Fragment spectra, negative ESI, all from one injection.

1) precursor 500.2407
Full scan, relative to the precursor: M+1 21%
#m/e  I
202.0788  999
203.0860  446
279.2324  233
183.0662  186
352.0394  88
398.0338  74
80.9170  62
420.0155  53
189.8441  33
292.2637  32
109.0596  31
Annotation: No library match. Candidate ion formulas, none certain: C24H39NO8P- (score 0.77, explains 66%). Top candidate: [M-H]- of C24H40NO8P. If C24H39NO8P-: main product ions: 279.2324 C18H31O2-, 183.0662 C9H11O4-. Elutes at 53 s. Collision energy 30.

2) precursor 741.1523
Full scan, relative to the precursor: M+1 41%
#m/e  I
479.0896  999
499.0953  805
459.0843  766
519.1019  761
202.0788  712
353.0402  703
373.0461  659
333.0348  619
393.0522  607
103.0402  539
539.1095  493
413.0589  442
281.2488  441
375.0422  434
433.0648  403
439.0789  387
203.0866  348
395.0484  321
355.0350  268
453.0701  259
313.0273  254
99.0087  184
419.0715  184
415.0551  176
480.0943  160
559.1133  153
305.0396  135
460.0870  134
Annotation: Best ion formula, uncertain: C31H33O21-. Elutes at 56 s. Collision energy 30.
Peaks: 559.1133: C19H27O19-; 499.0953: C17H23O17-; 479.0896: C14H23O18-; 459.0843: C11H23O19-; 413.0589: C13H17O15-; 393.0522: C10H17O16-; 375.0422: C10H15O15-; 373.0461: C7H17O17-; 355.0350: C7H15O16-; 103.0402: C4H7O3-; 99.0087: C4H3O3-

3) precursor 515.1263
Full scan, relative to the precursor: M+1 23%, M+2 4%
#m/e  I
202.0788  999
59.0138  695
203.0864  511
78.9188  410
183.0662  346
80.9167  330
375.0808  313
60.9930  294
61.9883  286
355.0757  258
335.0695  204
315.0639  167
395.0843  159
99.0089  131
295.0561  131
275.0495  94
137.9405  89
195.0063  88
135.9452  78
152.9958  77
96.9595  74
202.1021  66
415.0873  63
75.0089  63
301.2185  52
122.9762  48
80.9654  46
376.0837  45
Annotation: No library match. No formula scored well. Elutes at 57 s. Collision energy 30.

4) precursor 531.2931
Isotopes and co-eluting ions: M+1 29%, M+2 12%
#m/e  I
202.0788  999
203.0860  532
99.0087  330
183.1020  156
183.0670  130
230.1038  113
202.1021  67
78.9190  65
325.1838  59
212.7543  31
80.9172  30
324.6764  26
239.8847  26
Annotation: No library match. No formula scored well. Elutes at 55 s. Collision energy 30.

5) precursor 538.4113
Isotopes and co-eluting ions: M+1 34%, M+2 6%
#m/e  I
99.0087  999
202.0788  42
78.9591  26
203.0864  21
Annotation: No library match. Candidate ion formulas, none certain: C31H56NO6- (score 0.79, explains 77%). Elutes at 52 s. Collision energy 30.

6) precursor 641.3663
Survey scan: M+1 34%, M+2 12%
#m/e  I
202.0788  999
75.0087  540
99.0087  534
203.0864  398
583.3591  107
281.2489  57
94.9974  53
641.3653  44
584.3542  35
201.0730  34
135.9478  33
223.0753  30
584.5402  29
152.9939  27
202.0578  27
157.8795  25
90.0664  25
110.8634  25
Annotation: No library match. Candidate ion formulas, none certain: C32H53N2O11- (score 0.16, explains 75%). Elutes at 55 s. Collision energy 30.

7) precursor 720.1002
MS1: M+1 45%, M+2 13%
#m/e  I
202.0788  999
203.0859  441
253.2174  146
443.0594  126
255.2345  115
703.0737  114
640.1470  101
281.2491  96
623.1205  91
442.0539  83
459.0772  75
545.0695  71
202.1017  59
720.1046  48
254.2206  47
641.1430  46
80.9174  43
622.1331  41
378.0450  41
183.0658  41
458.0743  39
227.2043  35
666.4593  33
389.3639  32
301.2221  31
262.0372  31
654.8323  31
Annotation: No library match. Candidate ion formulas, none certain: C26H30N3O17S2- (score 0.40, explains 80%). Neutral losses: NH3 to 703.0737. Elutes at 52 s. Collision energy 30.

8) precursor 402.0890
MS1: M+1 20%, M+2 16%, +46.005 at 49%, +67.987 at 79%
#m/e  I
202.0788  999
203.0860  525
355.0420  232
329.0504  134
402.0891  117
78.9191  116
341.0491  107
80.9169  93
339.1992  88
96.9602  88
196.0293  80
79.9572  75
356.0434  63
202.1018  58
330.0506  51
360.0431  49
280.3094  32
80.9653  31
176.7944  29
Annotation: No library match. Candidate ion formulas, none certain: C15H21N3O6PS- (score 0.14, explains 71%). Elutes at 52 s. Collision energy 30.

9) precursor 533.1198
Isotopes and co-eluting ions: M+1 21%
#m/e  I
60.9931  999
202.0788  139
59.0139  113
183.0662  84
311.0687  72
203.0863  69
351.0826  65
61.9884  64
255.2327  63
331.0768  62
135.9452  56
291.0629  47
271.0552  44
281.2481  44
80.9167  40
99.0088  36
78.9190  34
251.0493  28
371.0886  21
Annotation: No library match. Candidate ion formulas, none certain: C27H21N2O10- (score 0.28, explains 75%); C19H25N4O12S- (score 0.10, explains 80%). Elutes at 57 s. Collision energy 30.

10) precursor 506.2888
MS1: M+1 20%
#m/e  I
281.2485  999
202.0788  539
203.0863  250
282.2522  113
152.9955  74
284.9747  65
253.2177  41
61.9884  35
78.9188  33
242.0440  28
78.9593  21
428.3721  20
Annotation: C24H45NO8P-; most likely C24H46NO8P as [M-H]-. No structure assigned. Likely class: Glycerophospholipids. Elutes at 58 s. Collision energy 30.
Peaks: 281.2485: C18H33O2-; 253.2177: C16H29O2-; 152.9955: C3H6O5P-
Possible structures for C24H46NO8P [M-H]- (probability): CCCCCCCCC=CCCCCCCCC(=O)OCC(COP(=O)(O)OCCN)OC=O (in silico) 0.09; CCCCCCCCC=CCCCCCCCC(=O)OC(COC=O)COP(=O)(O)OCCN (in silico) 0.08; not listed 0.83

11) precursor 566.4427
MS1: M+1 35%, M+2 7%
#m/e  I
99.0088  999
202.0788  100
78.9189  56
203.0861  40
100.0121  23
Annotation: Best ion formula, uncertain: C33H60NO6-. Elutes at 52 s. Collision energy 30.
Peaks: 99.0088: C4H3O3-

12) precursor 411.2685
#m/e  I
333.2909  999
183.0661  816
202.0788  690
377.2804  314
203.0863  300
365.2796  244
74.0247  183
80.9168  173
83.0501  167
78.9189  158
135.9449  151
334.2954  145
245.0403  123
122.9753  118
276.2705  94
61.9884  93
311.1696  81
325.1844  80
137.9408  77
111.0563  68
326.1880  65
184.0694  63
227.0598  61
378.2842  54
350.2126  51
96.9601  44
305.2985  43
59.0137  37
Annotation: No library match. No formula scored well. Neutral losses: H2S to 377.2804. The spectrum may be mixed. Elutes at 54 s. Collision energy 30.

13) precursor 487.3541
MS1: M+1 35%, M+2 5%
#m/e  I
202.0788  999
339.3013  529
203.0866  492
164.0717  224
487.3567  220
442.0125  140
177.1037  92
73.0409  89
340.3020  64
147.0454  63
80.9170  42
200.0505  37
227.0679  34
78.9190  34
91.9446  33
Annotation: Best ion formula, uncertain: C29H47N2O4-. Elutes at 52 s. Collision energy 30.
Peaks: 487.3567: C29H47N2O4- precursor; 339.3013: C20H39N2O2-; 177.1037: C10H13N2O-; 164.0717: C9H10NO2-; 147.0454: C9H7O2-; 73.0409: C2H5N2O-

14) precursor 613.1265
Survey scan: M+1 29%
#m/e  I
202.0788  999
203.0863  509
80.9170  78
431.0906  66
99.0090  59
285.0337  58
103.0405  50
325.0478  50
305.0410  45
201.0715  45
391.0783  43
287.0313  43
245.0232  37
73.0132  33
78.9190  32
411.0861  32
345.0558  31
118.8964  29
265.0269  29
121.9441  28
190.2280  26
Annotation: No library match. No formula scored well. Elutes at 57 s. Collision energy 30.

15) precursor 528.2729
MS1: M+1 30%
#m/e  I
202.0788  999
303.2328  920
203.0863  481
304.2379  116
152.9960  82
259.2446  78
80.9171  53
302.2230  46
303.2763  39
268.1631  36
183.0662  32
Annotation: Best ion formula, uncertain: C26H43NO8P-. Elutes at 57 s. Collision energy 30.
Peaks: 303.2328: C20H31O2-; 152.9960: C3H6O5P-
Possible structures for C26H44NO8P [M-H]- (probability): CCCCCC=CCC=CCC=CCC=CCCCC(=O)OC(COC=O)COP(=O)(O)OCCN (in silico) 0.13; CCCCCC=CCC=CCC=CCC=CCCCC(=O)OCC(COP(=O)(O)OCCN)OC=O (in silico) 0.03; not listed 0.84

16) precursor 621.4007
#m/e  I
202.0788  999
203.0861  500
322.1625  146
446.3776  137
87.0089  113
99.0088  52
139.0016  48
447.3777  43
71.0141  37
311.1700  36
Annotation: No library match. Candidate ion formulas, none certain: C35H57O9- (score 0.82, explains 89%). Top candidate: [M-H]- of C35H58O9. If C35H57O9-: peaks explained: 99.0088 C4H3O3-, 87.0089 C3H3O3-. Elutes at 52 s. Collision energy 30.

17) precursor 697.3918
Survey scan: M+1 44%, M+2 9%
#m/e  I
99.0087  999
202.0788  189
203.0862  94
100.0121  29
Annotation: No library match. Candidate ion formulas, none certain: C35H57N2O12- (score 0.26, explains 87%). Elutes at 57 s. Collision energy 30.

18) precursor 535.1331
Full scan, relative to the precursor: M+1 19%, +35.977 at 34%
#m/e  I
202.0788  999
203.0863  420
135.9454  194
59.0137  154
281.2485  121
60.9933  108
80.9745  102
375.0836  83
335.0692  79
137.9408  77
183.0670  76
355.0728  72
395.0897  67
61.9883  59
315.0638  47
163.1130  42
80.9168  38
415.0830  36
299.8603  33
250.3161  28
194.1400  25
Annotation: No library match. Candidate ion formulas, none certain: C20H28N2O13P- (score 0.32, explains 72%). Elutes at 57 s. Collision energy 30.

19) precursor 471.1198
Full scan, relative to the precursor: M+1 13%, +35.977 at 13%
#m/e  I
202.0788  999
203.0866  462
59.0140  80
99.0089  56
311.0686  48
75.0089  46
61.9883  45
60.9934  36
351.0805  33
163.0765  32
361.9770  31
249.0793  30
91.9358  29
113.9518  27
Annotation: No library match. No formula scored well. Elutes at 57 s. Collision energy 30.

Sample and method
Mass spectrometer: Thermo Orbitrap Exploris 120
Preparation in this study: Cells scraped in cold 80% methanol, sonicated, dried under nitrogen, reconstituted; HILIC (BEH Amide) negative-mode Orbitrap Exploris 120, m/z 70-1050, MS2 HCD; pooled QC injected every 10 runs.
This injection: run type: pooled QC; chromatography: HILIC; ACQUITY UPLC BEH Amide (150 x 2.1 mm, 1.7 μm); material: Tumor cells
Study: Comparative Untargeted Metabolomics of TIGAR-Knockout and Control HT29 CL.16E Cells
